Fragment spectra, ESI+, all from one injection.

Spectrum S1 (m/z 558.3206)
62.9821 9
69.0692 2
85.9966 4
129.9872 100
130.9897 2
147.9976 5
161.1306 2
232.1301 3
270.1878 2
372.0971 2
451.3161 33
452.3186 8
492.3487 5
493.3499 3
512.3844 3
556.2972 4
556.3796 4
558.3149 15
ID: Formula candidates: C26H50NNaO8P+ 0.10. It comes off at 12.0 min.

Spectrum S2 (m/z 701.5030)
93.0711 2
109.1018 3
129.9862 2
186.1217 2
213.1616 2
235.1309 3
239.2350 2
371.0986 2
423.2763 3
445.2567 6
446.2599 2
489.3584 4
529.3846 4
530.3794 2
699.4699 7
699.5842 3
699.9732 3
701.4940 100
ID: Low-mass fragments fit 109.1018 C8H13+. It comes off at 12.1 min.

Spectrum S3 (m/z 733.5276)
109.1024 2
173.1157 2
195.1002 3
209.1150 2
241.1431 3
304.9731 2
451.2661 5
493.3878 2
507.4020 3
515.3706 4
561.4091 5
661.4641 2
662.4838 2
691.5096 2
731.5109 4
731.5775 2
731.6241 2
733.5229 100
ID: Likely formula C41H74O9 ([M+Na]+, ion C41H74NaO9+). A better scan would help confirm this. Estimated probability 0.88. It comes off at 12.1 min.
Peak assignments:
173.1157 C9H17O3+
195.1002 C11H15O3+
209.1150 C10H18NaO3+
241.1431 C13H21O4+
515.3706 C30H52NaO5+
561.4091 C32H58NaO6+
691.5096 C39H72NaO8+ loss of C2H2O
733.5229 C41H74NaO9+ (precursor)

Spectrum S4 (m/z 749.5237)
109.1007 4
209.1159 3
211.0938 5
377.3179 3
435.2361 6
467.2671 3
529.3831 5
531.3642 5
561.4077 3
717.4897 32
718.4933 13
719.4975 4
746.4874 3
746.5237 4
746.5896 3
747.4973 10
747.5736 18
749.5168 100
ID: Neutral losses: CH4O to 717.4897. Low-mass fragments fit 109.1007 C8H13+. It comes off at 11.8 min.

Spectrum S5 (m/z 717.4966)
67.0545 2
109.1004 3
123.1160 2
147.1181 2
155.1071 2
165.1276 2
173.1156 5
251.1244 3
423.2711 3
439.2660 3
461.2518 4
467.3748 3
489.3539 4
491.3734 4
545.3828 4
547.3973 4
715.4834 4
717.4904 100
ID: Low-mass fragments fit 165.1276 C11H17O+, 155.1071 C9H15O2+, 123.1160 C9H15+, 109.1004 C8H13+, 67.0545 C5H7+. It comes off at 11.7 min.

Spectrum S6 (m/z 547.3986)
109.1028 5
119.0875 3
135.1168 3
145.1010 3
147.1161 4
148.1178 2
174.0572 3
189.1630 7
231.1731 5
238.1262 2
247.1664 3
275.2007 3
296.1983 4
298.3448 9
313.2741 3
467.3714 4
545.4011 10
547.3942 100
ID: Low-mass fragments fit 147.1161 C11H15+, 145.1010 C11H13+, 135.1168 C10H15+. It comes off at 11.7 min.

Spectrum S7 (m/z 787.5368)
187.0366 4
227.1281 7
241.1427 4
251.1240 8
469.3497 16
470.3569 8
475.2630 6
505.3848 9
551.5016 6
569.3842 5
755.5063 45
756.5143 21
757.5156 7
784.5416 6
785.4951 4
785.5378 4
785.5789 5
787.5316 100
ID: No confident match or formula. It comes off at 11.7 min.

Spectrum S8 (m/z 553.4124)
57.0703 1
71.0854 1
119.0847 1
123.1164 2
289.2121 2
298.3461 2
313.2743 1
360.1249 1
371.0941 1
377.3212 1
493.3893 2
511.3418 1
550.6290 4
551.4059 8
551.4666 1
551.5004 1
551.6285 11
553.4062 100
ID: Low-mass fragments fit 123.1164 C9H15+, 119.0847 C9H11+, 71.0854 C5H11+, 57.0703 C4H9+. It comes off at 11.8 min.

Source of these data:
Sample origin: Stachybotrys
Instrument: Xevo G2 Q-Tof
Data set: Stachybotrys at
Keywords: spirolactans
